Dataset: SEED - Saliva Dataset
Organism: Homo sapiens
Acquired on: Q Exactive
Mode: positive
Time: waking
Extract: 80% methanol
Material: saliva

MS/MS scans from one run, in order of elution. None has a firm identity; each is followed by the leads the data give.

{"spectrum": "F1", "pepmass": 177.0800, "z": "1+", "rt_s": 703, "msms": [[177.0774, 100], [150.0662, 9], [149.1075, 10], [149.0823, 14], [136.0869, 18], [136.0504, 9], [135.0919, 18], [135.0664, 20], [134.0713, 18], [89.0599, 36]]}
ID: C8H9N4O+; most likely C8H8N4O as [M+H]+. No structure assigned.

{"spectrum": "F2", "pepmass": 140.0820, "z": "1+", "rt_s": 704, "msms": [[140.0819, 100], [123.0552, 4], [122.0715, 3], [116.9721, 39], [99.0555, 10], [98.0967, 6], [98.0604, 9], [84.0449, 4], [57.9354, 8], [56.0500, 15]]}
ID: C6H10N3O+; most likely C6H9N3O as [M+H]+. No structure assigned.

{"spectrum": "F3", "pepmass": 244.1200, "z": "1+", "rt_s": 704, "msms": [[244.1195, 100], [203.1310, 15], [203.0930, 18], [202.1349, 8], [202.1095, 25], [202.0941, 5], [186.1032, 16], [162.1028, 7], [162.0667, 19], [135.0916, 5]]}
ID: Ranked ion formulas (unconfirmed): C12H14N5O+ 0.34. Losses from the precursor: C2H2O to 202.1095. Small ions: 162.1028 C9H12N3+, 135.0916 C8H11N2+.

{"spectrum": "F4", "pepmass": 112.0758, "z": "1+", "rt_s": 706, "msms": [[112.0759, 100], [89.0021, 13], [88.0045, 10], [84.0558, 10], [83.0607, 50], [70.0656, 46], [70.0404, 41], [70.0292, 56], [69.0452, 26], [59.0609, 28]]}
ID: C6H10NO+; most likely C6H9NO as [M+H]+. No structure assigned.

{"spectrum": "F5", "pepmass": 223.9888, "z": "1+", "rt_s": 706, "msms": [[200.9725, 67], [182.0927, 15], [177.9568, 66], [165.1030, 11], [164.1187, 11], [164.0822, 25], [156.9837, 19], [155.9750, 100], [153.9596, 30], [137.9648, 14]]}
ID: Reads as inorganic or metal-containing ion.

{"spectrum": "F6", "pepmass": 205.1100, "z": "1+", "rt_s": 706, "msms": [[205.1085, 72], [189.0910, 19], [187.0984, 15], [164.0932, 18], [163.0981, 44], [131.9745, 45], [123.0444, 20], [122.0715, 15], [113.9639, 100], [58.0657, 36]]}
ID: Losses from the precursor: H2O to 187.0984. Small ions: 163.0981 C8H11N4+, 122.0715 C6H8N3+, 58.0657 C3H8N+.

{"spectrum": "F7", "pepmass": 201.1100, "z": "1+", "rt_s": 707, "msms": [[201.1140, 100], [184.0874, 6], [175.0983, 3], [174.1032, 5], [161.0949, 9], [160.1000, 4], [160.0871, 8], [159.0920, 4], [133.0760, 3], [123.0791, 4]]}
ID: Small ions: 133.0760 C8H9N2+.

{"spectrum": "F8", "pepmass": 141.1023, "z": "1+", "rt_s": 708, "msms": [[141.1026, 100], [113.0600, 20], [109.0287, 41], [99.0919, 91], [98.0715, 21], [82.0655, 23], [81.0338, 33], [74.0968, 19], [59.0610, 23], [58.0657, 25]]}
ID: C7H13N2O+; most likely C7H12N2O as [M+H]+. No structure assigned.
Annotated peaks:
58.0657 C3H8N+ loss of C4H5NO
59.0610 C2H7N2+ loss of C5H6O
74.0968 C4H12N+ loss of C3HNO
81.0338 C5H5O+ loss of C2H8N2
82.0655 C5H8N+ loss of C2H5NO
99.0919 C5H11N2+ loss of C2H2O
141.1026 precursor

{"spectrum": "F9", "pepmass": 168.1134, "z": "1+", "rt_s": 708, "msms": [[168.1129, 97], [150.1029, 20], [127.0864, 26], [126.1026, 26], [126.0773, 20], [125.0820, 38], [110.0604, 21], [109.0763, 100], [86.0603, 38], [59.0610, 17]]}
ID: C8H14N3O+; most likely C8H13N3O as [M+H]+. No structure assigned.
Annotated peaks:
59.0610 C2H7N2+
86.0603 C4H8NO+ loss of C4H6N2
109.0763 C6H9N2+ loss of C2H5NO
110.0604 C6H8NO+ loss of C2H6N2
126.1026 C6H12N3+ loss of C2H2O
127.0864 C6H11N2O+ loss of C2H3N
150.1029 C8H12N3+ loss of H2O
168.1129 precursor

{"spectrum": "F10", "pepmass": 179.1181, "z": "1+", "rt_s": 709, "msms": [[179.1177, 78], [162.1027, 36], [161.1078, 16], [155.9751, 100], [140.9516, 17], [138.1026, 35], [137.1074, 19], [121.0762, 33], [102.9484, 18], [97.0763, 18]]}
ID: Best ion formula, uncertain: C10H15N2O+. Another ion of the same compound would help confirm this.

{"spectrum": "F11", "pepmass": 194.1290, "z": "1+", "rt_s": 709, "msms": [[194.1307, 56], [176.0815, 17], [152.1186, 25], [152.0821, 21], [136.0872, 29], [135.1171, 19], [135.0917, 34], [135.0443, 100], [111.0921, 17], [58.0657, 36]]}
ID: Best ion formula, uncertain: C10H16N3O+.

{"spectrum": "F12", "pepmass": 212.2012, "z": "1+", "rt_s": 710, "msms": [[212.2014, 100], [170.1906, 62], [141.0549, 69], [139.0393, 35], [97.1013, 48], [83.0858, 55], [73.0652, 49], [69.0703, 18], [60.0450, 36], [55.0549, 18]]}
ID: Composition C13H26NO+; not identified further.
Annotated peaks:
55.0549 C4H7+
60.0450 C2H6NO+
69.0703 C5H9+
73.0652 C4H9O+
83.0858 C6H11+
97.1013 C7H13+
170.1906 C11H24N+ loss of C2H2O
212.2014 precursor

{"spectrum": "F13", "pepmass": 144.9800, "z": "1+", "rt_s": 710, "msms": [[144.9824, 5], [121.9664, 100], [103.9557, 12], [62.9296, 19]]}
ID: Reads as inorganic or metal-containing ion. A better scan would help confirm this.

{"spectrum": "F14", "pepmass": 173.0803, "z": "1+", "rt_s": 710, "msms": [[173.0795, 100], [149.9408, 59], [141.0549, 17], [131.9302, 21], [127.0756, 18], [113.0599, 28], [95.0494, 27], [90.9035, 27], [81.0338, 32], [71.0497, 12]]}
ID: Losses from the precursor: CH4O to 141.0549, CH2O2 to 127.0756, C2H4O2 to 113.0599. Small ions: 141.0549 C7H9O3+, 127.0756 C7H11O2+, 113.0599 C6H9O2+, 95.0494 C6H7O+, 81.0338 C5H5O+, 71.0497 C4H7O+.

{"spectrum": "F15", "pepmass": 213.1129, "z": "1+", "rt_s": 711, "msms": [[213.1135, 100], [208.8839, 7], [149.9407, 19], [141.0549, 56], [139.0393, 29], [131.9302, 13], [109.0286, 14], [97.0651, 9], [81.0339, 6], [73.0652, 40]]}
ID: C11H17O4+; most likely C11H16O4 as [M+H]+. No structure assigned.
Annotated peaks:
73.0652 C4H9O+
81.0339 C5H5O+
97.0651 C6H9O+
109.0286 C6H5O2+
139.0393 C7H7O3+ loss of C4H10O
141.0549 C7H9O3+ loss of C4H8O
213.1135 precursor

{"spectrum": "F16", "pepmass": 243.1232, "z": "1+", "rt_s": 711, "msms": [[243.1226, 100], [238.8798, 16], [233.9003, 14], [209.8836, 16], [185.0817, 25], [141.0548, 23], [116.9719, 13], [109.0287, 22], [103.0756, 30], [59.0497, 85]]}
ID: Best ion formula, uncertain: C12H19O5+.
Annotated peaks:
59.0497 C3H7O+
103.0756 C5H11O2+
109.0287 C6H5O2+
141.0548 C7H9O3+
185.0817 C9H13O4+ loss of C3H6O
243.1226 precursor

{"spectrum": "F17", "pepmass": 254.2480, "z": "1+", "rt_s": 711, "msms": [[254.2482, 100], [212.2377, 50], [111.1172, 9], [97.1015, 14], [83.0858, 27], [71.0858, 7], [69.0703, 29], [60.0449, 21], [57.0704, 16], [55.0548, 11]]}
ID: C16H32NO+; most likely C16H31NO as [M+H]+. No structure assigned.
Annotated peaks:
55.0548 C4H7+
57.0704 C4H9+
60.0449 C2H6NO+
69.0703 C5H9+
71.0858 C5H11+
83.0858 C6H11+
97.1015 C7H13+
111.1172 C8H15+
212.2377 C14H30N+ loss of C2H2O
254.2482 precursor

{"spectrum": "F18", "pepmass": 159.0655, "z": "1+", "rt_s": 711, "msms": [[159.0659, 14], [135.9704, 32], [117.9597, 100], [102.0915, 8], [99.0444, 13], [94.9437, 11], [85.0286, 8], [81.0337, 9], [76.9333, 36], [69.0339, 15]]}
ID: C7H11O4+; most likely C7H10O4 as [M+H]+. No structure assigned. Some main peaks are unassigned, so the spectrum may be mixed.

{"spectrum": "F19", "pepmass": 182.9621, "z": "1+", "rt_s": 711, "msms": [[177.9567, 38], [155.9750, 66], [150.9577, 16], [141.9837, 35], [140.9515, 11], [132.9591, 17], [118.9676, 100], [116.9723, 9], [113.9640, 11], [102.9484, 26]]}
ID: Reads as inorganic or metal-containing ion.

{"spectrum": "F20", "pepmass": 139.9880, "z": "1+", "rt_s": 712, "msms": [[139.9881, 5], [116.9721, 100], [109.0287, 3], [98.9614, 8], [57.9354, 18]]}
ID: Reads as inorganic or metal-containing ion.

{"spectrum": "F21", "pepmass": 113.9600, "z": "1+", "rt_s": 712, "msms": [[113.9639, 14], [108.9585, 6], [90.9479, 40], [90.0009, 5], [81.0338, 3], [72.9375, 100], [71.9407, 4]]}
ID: Reads as inorganic or metal-containing ion.

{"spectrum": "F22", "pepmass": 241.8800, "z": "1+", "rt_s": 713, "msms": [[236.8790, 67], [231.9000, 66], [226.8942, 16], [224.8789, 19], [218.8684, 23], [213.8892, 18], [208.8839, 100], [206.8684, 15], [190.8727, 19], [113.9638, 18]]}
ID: Reads as inorganic or metal-containing ion.

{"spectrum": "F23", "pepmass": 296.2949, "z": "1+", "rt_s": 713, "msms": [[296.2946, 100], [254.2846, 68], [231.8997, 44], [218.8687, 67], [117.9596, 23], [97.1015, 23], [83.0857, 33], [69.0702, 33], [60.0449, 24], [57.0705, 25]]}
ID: Reads as inorganic or metal-containing ion. A better scan would help confirm this.

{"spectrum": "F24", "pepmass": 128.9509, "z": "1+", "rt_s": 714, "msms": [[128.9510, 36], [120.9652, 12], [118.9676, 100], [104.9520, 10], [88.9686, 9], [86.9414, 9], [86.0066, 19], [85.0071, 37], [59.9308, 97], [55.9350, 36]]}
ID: Reads as inorganic or metal-containing ion.

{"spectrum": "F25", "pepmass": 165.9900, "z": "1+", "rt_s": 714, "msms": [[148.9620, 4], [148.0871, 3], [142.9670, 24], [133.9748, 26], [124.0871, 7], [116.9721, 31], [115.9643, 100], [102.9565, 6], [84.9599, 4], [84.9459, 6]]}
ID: Reads as inorganic or metal-containing ion.

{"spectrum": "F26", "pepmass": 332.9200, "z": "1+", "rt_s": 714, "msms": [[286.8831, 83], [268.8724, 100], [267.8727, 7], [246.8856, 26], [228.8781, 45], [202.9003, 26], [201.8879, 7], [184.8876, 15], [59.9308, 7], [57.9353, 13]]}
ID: Reads as inorganic or metal-containing ion.

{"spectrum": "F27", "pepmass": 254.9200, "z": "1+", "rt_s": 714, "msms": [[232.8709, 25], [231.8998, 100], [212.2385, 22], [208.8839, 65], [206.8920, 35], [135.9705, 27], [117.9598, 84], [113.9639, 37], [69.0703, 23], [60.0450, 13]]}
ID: Reads as inorganic or metal-containing ion.

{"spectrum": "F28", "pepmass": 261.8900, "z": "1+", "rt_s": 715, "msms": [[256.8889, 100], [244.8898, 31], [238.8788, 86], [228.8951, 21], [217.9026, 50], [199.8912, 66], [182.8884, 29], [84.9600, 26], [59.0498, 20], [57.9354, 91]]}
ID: Reads as inorganic or metal-containing ion.

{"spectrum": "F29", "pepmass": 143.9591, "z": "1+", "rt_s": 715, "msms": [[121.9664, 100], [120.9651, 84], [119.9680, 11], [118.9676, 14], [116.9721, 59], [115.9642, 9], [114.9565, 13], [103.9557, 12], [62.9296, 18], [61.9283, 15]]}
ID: Reads as inorganic or metal-containing ion.

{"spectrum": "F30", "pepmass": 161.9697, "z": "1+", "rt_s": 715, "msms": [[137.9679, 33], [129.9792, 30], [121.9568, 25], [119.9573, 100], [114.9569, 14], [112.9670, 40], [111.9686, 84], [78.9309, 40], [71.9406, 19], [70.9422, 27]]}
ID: Reads as inorganic or metal-containing ion.
